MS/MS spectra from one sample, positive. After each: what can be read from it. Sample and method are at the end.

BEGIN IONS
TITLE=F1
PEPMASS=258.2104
67.054 101 C5H7+
70.065 171 C4H8N+
79.053 93 C6H7+
81.068 203 C6H9+
82.069 33
84.081 42 C5H10N+
91.054 100 C7H7+
93.069 58 C7H9+
95.085 151 C7H11+
96.085 78
105.069 37
107.084 59 C8H11+
109.101 87 C8H13+
119.084 38
121.100 55 C9H13+
123.115 56 C9H15+
212.164 32
222.184 724 C14H24NO+
223.188 80
240.195 999 C14H26NO2+
241.201 113
242.201 39
END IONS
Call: C14H28NO3+; most likely C14H27NO3 as [M+H]+. No structure assigned. Observed at 201 s.
Ranked candidates for C14H27NO3 [M+H]+: CC1NC(CCCCCCCC(=O)O)CCC1O, p=0.20 | none of these, p=0.80

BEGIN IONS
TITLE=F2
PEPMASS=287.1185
93.067 63 C2H9N2O2+
103.055 82 C8H7+
117.057 95
118.066 72 C8H8N+
121.098 57
145.075 198 C9H9N2+
156.074 67
158.080 189
170.070 68 C10H8N3+
172.086 999 C10H10N3+
173.107 524 C11H13N2+
174.116 65
187.109 52
198.066 220 C11H8N3O+
198.102 142 C12H12N3+
200.082 95 C11H10N3O+
216.074 146 C11H10N3O2+
216.113 111 C12H14N3O+
225.082 62
243.087 439 C12H11N4O2+
244.106 96 C13H14N3O2+
287.115 188 C14H15N4O3+ (precursor)
END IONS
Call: C14H15N4O3+; most likely C14H14N4O3 as [M+H]+. No structure assigned. Observed at 204 s.
Ranked candidates for C14H14N4O3 [M+H]+: 10-(2-hydroxyethyl)-7,8-dimethylbenzo[g]pteridine-2,4-dione, Cc1cc2nc3c(=O)[nH]c(=O)nc-3n(CCO)c2cc1C, p=0.34 | none of these, p=0.66

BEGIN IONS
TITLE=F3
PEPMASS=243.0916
77.037 50 C6H5+ phenyl
91.053 126 C7H7+
103.053 327 C8H7+
104.048 62 C7H6N+
116.047 142 C3H6N3O2+
118.064 151 C8H8N+
130.064 364 C9H8N+
131.070 57
143.060 36
145.075 568 C9H9N2+
146.077 62
157.063 162
158.072 48 C9H8N3+
170.070 613 C10H8N3+
171.072 77
172.086 837 C10H10N3+
173.089 84
182.071 60 C11H8N3+
198.065 999 C11H8N3O+
199.068 92
200.080 91 C11H10N3O+
216.074 158
END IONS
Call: Likely lumichrome, Cc1cc2nc3[nH]c(=O)[nH]c(=O)c3nc2cc1C (C12H10N4O2, [M+H]+). Observed at 234 s.
Ranked candidates for C12H10N4O2 [M+H]+: lumichrome, Cc1cc2nc3[nH]c(=O)[nH]c(=O)c3nc2cc1C, p=0.86 | none of these, p=0.14

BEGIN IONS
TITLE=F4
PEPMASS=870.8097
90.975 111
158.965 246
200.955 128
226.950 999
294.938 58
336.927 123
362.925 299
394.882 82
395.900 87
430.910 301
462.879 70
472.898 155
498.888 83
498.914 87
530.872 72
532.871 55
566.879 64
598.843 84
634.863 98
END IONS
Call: Likely salt cluster ion: C11H15O25SNa11K+. Observed at 787 s.

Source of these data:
Sample origin: Homo sapiens
Instrument: maXis
Sample metadata: clinical group: ulcerative colitis; material: feces
Data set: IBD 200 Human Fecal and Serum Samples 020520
Tags: human, fecal, IBD
